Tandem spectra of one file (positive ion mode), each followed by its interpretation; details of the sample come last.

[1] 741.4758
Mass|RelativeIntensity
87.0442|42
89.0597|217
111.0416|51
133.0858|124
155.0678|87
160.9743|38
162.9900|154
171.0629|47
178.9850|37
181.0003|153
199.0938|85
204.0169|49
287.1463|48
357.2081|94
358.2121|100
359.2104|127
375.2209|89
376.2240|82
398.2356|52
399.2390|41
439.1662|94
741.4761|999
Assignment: C38H70NaO12+; most likely C38H70O12 as [M+Na]+. No structure assigned. Another ion of the same compound would help confirm this. (p = 0.77). Elutes at 424 s.
Peak formulas, by exact mass: 741.4761 C38H70NaO12+ precursor; 399.2390 C21H35O7+; 376.2240 C22H32O5+•; 287.1463 C12H24NaO6+; 199.0938 C8H16NaO4+; 171.0629 C6H12NaO4+; 155.0678 C6H12NaO3+; 111.0416 C4H8NaO2+; 89.0597 C4H9O2+; 87.0442 C4H7O2+

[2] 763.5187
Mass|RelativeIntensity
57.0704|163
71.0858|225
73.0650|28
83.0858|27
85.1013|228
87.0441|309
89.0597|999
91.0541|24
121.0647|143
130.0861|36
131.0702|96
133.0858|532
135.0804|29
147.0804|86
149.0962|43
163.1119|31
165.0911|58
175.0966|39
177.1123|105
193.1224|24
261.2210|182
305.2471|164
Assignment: Tentative composition C40H75O13+. (p = 0.77). Elutes at 424 s.
Peak formulas, by exact mass: 305.2471 C20H33O2+; 261.2210 C18H29O+; 177.1123 C8H17O4+; 165.0911 C10H13O2+; 149.0962 C10H13O+; 147.0804 C10H11O+; 131.0702 C6H11O3+; 121.0647 C8H9O+; 89.0597 C4H9O2+; 87.0441 C4H7O2+; 85.1013 C6H13+; 71.0858 C5H11+; 57.0704 C4H9+

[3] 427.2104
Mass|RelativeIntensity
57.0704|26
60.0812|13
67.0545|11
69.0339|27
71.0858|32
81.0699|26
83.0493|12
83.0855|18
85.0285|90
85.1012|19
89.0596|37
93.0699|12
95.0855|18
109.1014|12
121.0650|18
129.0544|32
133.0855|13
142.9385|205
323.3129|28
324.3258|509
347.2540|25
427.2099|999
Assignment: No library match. No confident formula. Fragments with one fitting formula: 129.0544 C6H9O3+, 89.0596 C4H9O2+, 85.0285 C4H5O2+, 81.0699 C6H9+, 71.0858 C5H11+, 69.0339 C4H5O+, 57.0704 C4H9+. Commonly read as 85.0285 (the acylcarnitine marker), though other structures fit. Elutes at 424 s.

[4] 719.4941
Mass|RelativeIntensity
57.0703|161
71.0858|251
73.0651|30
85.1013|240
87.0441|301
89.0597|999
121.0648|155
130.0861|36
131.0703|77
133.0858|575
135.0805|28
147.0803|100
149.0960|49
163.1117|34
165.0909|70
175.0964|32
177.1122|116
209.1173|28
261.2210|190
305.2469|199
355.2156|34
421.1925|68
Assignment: C38H71O12+; most likely C38H70O12 as [M+H]+. No structure assigned. (p = 0.81). Elutes at 425 s.
Peak formulas, by exact mass: 305.2469 C20H33O2+; 261.2210 C18H29O+; 177.1122 C8H17O4+; 165.0909 C10H13O2+; 149.0960 C10H13O+; 147.0803 C10H11O+; 131.0703 C6H11O3+; 121.0648 C8H9O+; 89.0597 C4H9O2+; 87.0441 C4H7O2+; 85.1013 C6H13+; 71.0858 C5H11+; 57.0703 C4H9+
Possible structures for C38H70O12 [M+H]+ (probability): 0.14 CCCCCCCCCCc1ccc(OCCOCCOCCOCCOCCOCCOCCOCCOCCOCCOCCO)cc1 (in silico); 0.86 something else

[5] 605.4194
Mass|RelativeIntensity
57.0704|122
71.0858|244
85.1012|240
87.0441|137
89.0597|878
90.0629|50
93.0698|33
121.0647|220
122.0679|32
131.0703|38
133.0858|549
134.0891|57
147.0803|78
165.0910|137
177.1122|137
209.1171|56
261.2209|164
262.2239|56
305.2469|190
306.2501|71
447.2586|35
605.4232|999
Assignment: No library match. No confident formula. Fragments with one fitting formula: 121.0647 C8H9O+, 89.0597 C4H9O2+, 87.0441 C4H7O2+, 85.1012 C6H13+, 71.0858 C5H11+, 57.0704 C4H9+. Commonly read as 89.0597 (polyethylene glycol unit), though other structures fit. Elutes at 425 s.

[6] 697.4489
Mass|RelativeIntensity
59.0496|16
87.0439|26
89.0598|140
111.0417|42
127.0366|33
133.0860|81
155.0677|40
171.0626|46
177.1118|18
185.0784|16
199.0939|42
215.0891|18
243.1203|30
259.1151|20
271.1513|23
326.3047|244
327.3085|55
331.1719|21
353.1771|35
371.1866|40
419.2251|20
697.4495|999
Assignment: Tentative composition C36H66NaO11+. (p = 0.58). Elutes at 426 s.
Peak formulas, by exact mass: 697.4495 C36H66NaO11+ precursor; 419.2251 C18H36NaO9+; 371.1866 C22H27O5+; 331.1719 C14H28NaO7+; 271.1513 C12H24NaO5+; 259.1151 C10H20NaO6+; 243.1203 C10H20NaO5+; 215.0891 C8H16NaO5+; 199.0939 C8H16NaO4+; 185.0784 C7H14NaO4+; 177.1118 C8H17O4+; 171.0626 C6H12NaO4+; 155.0677 C6H12NaO3+; 127.0366 C4H8NaO3+; 111.0417 C4H8NaO2+; 89.0598 C4H9O2+; 87.0439 C4H7O2+; 59.0496 C3H7O+
Possible structures for C36H66O11 [M+Na]+ (probability): 0.38 CCCCCc1ccc(OCCOCCOCCOCCOCCOCCOCCOCCOCCOCCO)c(CCCCC)c1; 0.62 something else

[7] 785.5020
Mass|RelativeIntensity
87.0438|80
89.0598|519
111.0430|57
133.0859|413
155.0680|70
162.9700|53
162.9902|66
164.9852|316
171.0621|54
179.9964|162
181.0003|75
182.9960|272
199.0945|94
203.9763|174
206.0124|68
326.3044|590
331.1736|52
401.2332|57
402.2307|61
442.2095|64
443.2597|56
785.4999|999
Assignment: Tentative composition C40H74NaO13+. Another ion of the same compound would help confirm this. Elutes at 426 s.

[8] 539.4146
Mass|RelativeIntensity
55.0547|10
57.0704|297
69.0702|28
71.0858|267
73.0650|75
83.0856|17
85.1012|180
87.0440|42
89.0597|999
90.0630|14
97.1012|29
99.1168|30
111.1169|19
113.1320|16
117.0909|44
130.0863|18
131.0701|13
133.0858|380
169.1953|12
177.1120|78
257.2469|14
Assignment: Likely Octaethylene glycol monododecyl ether, CCCCCCCCCCCCOCCOCCOCCOCCOCCOCCOCCOCCO or a close isomer (C28H58O9, [M+H]+). Class: Organooxygen compounds. (p = 0.72). Elutes at 427 s.
Peak formulas, by exact mass: 177.1120 C8H17O4+; 117.0909 C6H13O2+; 89.0597 C4H9O2+; 87.0440 C4H7O2+; 85.1012 C6H13+; 73.0650 C4H9O+; 71.0858 C5H11+; 57.0704 C4H9+
Possible structures for C28H58O9 [M+H]+ (probability): 0.72 Octaethylene glycol monododecyl ether, CCCCCCCCCCCCOCCOCCOCCOCCOCCOCCOCCOCCO; 0.28 something else

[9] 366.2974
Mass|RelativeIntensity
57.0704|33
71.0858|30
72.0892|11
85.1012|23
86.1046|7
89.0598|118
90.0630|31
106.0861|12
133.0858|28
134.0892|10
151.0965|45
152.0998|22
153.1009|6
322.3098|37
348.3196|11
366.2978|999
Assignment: Likely N,N-bis(2-hydroxyethyl)hexadecanamide, CCCCCCCCCCCCCCCC(=O)N(CCO)CCO or a close isomer (C20H41NO3, [M+Na]+). Class: Fatty Acyls. Another ion of the same compound would help confirm this. (p = 0.73). Elutes at 427 s.
Peak formulas, by exact mass: 366.2978 C20H41NNaO3+ precursor; 106.0861 C4H12NO2+; 85.1012 C6H13+; 71.0858 C5H11+; 57.0704 C4H9+

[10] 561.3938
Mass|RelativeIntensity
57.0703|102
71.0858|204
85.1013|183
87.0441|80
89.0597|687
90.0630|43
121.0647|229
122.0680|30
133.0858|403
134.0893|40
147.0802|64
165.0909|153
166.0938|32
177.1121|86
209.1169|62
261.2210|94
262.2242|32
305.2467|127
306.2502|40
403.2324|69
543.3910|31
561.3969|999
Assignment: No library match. No confident formula. Fragments with one fitting formula: 121.0647 C8H9O+, 89.0597 C4H9O2+, 87.0441 C4H7O2+, 85.1013 C6H13+, 71.0858 C5H11+, 57.0703 C4H9+. Commonly read as 89.0597 (polyethylene glycol unit), though other structures fit. Elutes at 427 s.

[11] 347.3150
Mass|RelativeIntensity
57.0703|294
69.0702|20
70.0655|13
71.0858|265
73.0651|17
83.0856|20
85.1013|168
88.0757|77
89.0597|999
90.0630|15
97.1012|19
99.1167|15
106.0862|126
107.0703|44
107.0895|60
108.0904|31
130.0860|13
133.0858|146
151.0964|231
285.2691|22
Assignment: Tentatively 2-[2-(2-tetradecoxyethoxy)ethoxy]ethanol, CCCCCCCCCCCCCCOCCOCCOCCO or a related isomer (C20H42O4, [M+H]+). Class: Organooxygen compounds. (p = 0.52). Elutes at 427 s.
Peak formulas, by exact mass: 151.0964 C6H15O4+; 107.0703 C4H11O3+; 85.1013 C6H13+; 71.0858 C5H11+; 57.0703 C4H9+
Possible structures for C20H42O4 [M+H]+ (probability): 0.41 2-[2-(2-tetradecoxyethoxy)ethoxy]ethanol, CCCCCCCCCCCCCCOCCOCCOCCO; 0.59 something else

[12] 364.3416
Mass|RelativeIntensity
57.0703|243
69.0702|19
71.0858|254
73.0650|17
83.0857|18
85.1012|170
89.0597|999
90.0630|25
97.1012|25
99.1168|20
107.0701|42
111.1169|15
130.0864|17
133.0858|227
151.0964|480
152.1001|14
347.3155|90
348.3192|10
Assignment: Tentatively 2-[2-(2-tetradecoxyethoxy)ethoxy]ethanol, CCCCCCCCCCCCCCOCCOCCOCCO or a related isomer (C20H42O4, [M+NH4]+). Class: Organooxygen compounds. (p = 0.52). Elutes at 427 s.
Peak formulas, by exact mass: 347.3155 C20H43O4+ (loss of NH3); 151.0964 C6H15O4+; 107.0701 C4H11O3+; 85.1012 C6H13+; 71.0858 C5H11+; 57.0703 C4H9+
Possible structures for C20H42O4 [M+NH4]+ (probability): 0.41 2-[2-(2-tetradecoxyethoxy)ethoxy]ethanol, CCCCCCCCCCCCCCOCCOCCOCCO; 0.59 something else

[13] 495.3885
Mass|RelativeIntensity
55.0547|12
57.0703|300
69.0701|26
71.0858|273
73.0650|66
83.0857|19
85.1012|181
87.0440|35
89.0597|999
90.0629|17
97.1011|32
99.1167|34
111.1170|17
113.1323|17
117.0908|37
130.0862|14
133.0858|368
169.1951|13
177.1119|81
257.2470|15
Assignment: Tentatively Dodecylheptaglycol, CCCCCCCCCCCCOCCOCCOCCOCCOCCOCCOCCO or a related isomer (C26H54O8, [M+H]+). Class: Organooxygen compounds. (p = 0.52). Elutes at 428 s.
Peak formulas, by exact mass: 177.1119 C8H17O4+; 89.0597 C4H9O2+; 85.1012 C6H13+; 73.0650 C4H9O+; 71.0858 C5H11+; 57.0703 C4H9+
Possible structures for C26H54O8 [M+H]+ (probability): 0.32 Dodecylheptaglycol, CCCCCCCCCCCCOCCOCCOCCOCCOCCOCCOCCO; 0.68 something else

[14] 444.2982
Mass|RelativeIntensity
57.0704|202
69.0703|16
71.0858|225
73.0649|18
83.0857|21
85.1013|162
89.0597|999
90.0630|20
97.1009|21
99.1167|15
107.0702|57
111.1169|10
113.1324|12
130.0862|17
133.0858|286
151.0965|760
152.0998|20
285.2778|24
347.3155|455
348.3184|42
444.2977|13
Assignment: Likely 2-[2-(2-tetradecoxyethoxy)ethoxy]ethyl hydrogen sulfate, CCCCCCCCCCCCCCOCCOCCOCCOS(=O)(=O)O or a close isomer (C20H42O7S, [M+NH4]+). Class: Organic sulfuric acids and derivatives. (p = 0.72). Elutes at 428 s.
Peak formulas, by exact mass: 444.2977 C20H46NO7S+ precursor; 347.3155 C20H43O4+ (loss of H3NO3S); 151.0965 C6H15O4+; 107.0702 C4H11O3+; 89.0597 C4H9O2+; 85.1013 C6H13+; 71.0858 C5H11+; 57.0704 C4H9+
Possible structures for C20H42O7S [M+NH4]+ (probability): 0.72 2-[2-(2-tetradecoxyethoxy)ethoxy]ethyl hydrogen sulfate, CCCCCCCCCCCCCCOCCOCCOCCOS(=O)(=O)O; 0.28 something else

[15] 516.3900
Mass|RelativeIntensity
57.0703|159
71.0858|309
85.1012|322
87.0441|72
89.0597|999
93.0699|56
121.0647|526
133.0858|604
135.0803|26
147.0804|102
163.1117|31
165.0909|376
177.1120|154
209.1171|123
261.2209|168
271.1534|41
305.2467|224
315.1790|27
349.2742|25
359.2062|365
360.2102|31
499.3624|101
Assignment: Tentatively CCCCCCCCCCc1ccc(OCCOCCOCCOCCOCCOCCO)cc1 or a related isomer (C28H50O7, [M+NH4]+). (p = 0.52). Elutes at 430 s.
Peak formulas, by exact mass: 499.3624 C28H51O7+ (loss of NH3); 359.2062 C18H31O7+; 271.1534 C14H23O5+; 261.2209 C18H29O+; 209.1171 C12H17O3+; 165.0909 C10H13O2+; 147.0804 C10H11O+; 121.0647 C8H9O+; 93.0699 C7H9+; 87.0441 C4H7O2+; 85.1012 C6H13+; 71.0858 C5H11+; 57.0703 C4H9+
Possible structures for C28H50O7 [M+NH4]+ (probability): 0.30 CCCCCCCCCCc1ccc(OCCOCCOCCOCCOCCOCCO)cc1; 0.03 CCCCCCCC(C)(C)c1ccc(OCCOCCOCCOCCOCCOCCO)cc1 (in silico); 0.67 something else

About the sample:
Species: Mus musculus
Acquired on: Q Exactive
This injection: treatment: control (no sleep deprivation); health: healthy; extract: methanol-water (4:1); material: serum; strain: C57BL/6N; method: C18 reverse phase, positive mode, Q Exactive
Project: ONR Primary - plasma
Tags: sleep, GNPS, plasma, metabolomics
Accession: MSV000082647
